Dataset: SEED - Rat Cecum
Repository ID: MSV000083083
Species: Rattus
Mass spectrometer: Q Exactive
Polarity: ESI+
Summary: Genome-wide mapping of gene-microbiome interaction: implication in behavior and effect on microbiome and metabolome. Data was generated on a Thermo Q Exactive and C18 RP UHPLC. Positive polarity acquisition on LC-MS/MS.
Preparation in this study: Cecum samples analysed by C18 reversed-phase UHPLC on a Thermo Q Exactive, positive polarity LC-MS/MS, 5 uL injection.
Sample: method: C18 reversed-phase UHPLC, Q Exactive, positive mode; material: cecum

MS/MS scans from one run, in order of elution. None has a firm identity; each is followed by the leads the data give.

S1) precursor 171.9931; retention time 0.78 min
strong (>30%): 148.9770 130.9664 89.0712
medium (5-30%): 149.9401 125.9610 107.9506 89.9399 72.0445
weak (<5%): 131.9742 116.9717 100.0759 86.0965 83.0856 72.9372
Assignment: Reads as inorganic or metal-containing ion. Confidence 0.80.

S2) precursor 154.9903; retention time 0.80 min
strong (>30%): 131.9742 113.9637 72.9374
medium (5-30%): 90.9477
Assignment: Reads as inorganic or metal-containing ion. Confidence 0.80.

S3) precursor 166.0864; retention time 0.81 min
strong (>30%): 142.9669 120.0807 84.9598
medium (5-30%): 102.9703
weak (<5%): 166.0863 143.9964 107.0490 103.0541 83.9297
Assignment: Likely Phenylalanine, NC(Cc1ccccc1)C(=O)O (C9H11NO2, [M+H]+). Class: Carboxylic acids and derivatives. Confidence 0.86.
Fragment ions: 166.0863 C9H12NO2+ precursor; 120.0807 C8H10N+ phenylalanine immonium
Possible structures for C9H11NO2 [M+H]+ (probability): Phenylalanine, NC(Cc1ccccc1)C(=O)O (86%); none of these (14%)

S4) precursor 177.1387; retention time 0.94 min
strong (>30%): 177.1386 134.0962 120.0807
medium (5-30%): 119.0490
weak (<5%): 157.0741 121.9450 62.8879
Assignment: C11H17N2+; most likely C11H16N2 as [M+H]+. No structure assigned. Confidence 0.80.
Fragment ions: 177.1386 C11H17N2+ precursor; 134.0962 C9H12N+ (loss of C2H5N); 120.0807 C8H10N+ (loss of C3H7N)
Possible structures for C11H16N2 [M+H]+ (probability): 1-(3-Methylphenyl)piperazine, Cc1cccc(N2CCNCC2)c1 (7%); 1-(4-methylphenyl)piperazine, Cc1ccc(N2CCNCC2)cc1 (4%); none of these (89%)

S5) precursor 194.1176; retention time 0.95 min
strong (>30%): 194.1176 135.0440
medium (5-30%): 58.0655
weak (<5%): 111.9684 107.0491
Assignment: Tentatively (4-carboxyphenyl)methyl-trimethylazanium, C[N+](C)(C)Cc1ccc(C(=O)O)cc1 (C11H16NO2, [M]+). Confidence 0.58.
Fragment ions: 194.1176 C11H16NO2+ precursor; 135.0440 C8H7O2+ (loss of C3H9N); 107.0491 C7H7O+ (loss of C4H9NO); 58.0655 C3H8N+
Possible structures for C11H16NO2 [M]+ (probability): (4-carboxyphenyl)methyl-trimethylazanium, C[N+](C)(C)Cc1ccc(C(=O)O)cc1 (58%); (3-carboxyphenyl)methyl-trimethylazanium, C[N+](C)(C)Cc1cccc(C(=O)O)c1 (6%); none of these (36%)

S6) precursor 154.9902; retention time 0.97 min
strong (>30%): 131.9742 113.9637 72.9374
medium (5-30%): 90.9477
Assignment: Reads as inorganic or metal-containing ion. Confidence 0.80.

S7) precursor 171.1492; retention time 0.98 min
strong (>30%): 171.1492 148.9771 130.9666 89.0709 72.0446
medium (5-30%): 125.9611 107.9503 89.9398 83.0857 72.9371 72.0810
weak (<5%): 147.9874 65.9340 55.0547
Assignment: Tentative composition C9H19N2O+.

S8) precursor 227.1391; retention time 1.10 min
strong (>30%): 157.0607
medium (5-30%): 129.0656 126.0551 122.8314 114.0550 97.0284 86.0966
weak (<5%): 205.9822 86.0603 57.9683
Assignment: Tentatively pentobarbital, CCCC(C)C1(CC)C(=O)NC(=O)NC1=O (C11H18N2O3, [M+H]+). Confidence 0.61.
Fragment ions: 157.0607 C6H9N2O3+ (loss of C5H10); 129.0656 C5H9N2O2+ (loss of C6H10O); 126.0551 C6H8NO2+; 114.0550 C5H8NO2+; 97.0284 C5H5O2+; 86.0966 C5H12N+; 86.0603 C4H8NO+
Possible structures for C11H18N2O3 [M+H]+ (probability): pentobarbital, CCCC(C)C1(CC)C(=O)NC(=O)NC1=O (61%); Amobarbital, CCC1(CCC(C)C)C(=O)N=C(O)NC1=O (14%); 5-ethyl-5-pentan-3-yl-1,3-diazinane-2,4,6-trione, CCC(CC)C1(CC)C(=O)NC(=O)NC1=O (8%); none of these (17%)

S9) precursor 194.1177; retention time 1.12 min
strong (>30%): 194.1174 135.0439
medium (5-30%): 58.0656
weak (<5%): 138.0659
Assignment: Tentatively (4-carboxyphenyl)methyl-trimethylazanium, C[N+](C)(C)Cc1ccc(C(=O)O)cc1 (C11H16NO2, [M]+). Confidence 0.58.
Fragment ions: 194.1174 C11H16NO2+ precursor; 135.0439 C8H7O2+ (loss of C3H9N); 58.0656 C3H8N+
Possible structures for C11H16NO2 [M]+ (probability): (4-carboxyphenyl)methyl-trimethylazanium, C[N+](C)(C)Cc1ccc(C(=O)O)cc1 (58%); (3-carboxyphenyl)methyl-trimethylazanium, C[N+](C)(C)Cc1cccc(C(=O)O)c1 (6%); none of these (36%)

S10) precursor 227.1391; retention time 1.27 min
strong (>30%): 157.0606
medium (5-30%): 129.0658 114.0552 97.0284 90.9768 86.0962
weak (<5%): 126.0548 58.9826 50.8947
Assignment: Tentatively pentobarbital, CCCC(C)C1(CC)C(=O)NC(=O)NC1=O (C11H18N2O3, [M+H]+). Confidence 0.60.
Fragment ions: 157.0606 C6H9N2O3+ (loss of C5H10); 129.0658 C5H9N2O2+ (loss of C6H10O); 126.0548 C6H8NO2+; 114.0552 C5H8NO2+; 97.0284 C5H5O2+; 86.0962 C5H12N+
Possible structures for C11H18N2O3 [M+H]+ (probability): pentobarbital, CCCC(C)C1(CC)C(=O)NC(=O)NC1=O (60%); Amobarbital, CCC1(CCC(C)C)C(=O)N=C(O)NC1=O (14%); 5-ethyl-5-pentan-3-yl-1,3-diazinane-2,4,6-trione, CCC(CC)C1(CC)C(=O)NC(=O)NC1=O (8%); none of these (18%)

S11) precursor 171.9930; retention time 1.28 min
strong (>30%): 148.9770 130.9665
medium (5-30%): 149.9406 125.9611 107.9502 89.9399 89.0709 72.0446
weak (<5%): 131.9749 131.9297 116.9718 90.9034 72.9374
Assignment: Reads as inorganic or metal-containing ion. Confidence 0.80.

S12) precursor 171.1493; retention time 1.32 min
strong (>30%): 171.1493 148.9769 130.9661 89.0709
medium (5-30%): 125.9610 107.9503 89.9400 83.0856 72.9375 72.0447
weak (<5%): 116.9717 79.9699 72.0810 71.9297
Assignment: Tentative composition C9H19N2O+. Much of the strong signal is not assigned to this ion.

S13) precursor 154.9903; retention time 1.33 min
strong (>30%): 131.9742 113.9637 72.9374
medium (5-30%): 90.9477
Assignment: Reads as inorganic or metal-containing ion. Confidence 0.80.

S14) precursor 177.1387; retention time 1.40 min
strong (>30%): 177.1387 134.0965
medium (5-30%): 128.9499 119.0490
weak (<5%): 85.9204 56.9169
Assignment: C11H17N2+; most likely C11H16N2 as [M+H]+. No structure assigned. Confidence 0.88.
Fragment ions: 177.1387 C11H17N2+ precursor; 134.0965 C9H12N+ (loss of C2H5N)
Possible structures for C11H16N2 [M+H]+ (probability): 1-(3-Methylphenyl)piperazine, Cc1cccc(N2CCNCC2)c1 (6%); Ortho-Methylphenylpiperazine, Cc1ccccc1N1CCNCC1 (5%); 1-(4-methylphenyl)piperazine, Cc1ccc(N2CCNCC2)cc1 (4%); none of these (85%)

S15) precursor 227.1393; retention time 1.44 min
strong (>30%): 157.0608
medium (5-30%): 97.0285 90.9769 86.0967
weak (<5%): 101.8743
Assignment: Likely pentobarbital, CCCC(C)C1(CC)C(=O)NC(=O)NC1=O (C11H18N2O3, [M+H]+). Confidence 0.76.
Fragment ions: 157.0608 C6H9N2O3+ (loss of C5H10); 97.0285 C5H5O2+; 86.0967 C5H12N+
Possible structures for C11H18N2O3 [M+H]+ (probability): pentobarbital, CCCC(C)C1(CC)C(=O)NC(=O)NC1=O (76%); 5-ethyl-5-pentan-3-yl-1,3-diazinane-2,4,6-trione, CCC(CC)C1(CC)C(=O)NC(=O)NC1=O (5%); none of these (19%)

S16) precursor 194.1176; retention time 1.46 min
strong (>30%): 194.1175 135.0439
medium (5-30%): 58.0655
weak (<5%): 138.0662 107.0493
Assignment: Tentatively (4-carboxyphenyl)methyl-trimethylazanium, C[N+](C)(C)Cc1ccc(C(=O)O)cc1 (C11H16NO2, [M]+). Confidence 0.58.
Fragment ions: 194.1175 C11H16NO2+ precursor; 135.0439 C8H7O2+ (loss of C3H9N); 107.0493 C7H7O+ (loss of C4H9NO); 58.0655 C3H8N+
Possible structures for C11H16NO2 [M]+ (probability): (4-carboxyphenyl)methyl-trimethylazanium, C[N+](C)(C)Cc1ccc(C(=O)O)cc1 (58%); (3-carboxyphenyl)methyl-trimethylazanium, C[N+](C)(C)Cc1cccc(C(=O)O)c1 (6%); none of these (36%)
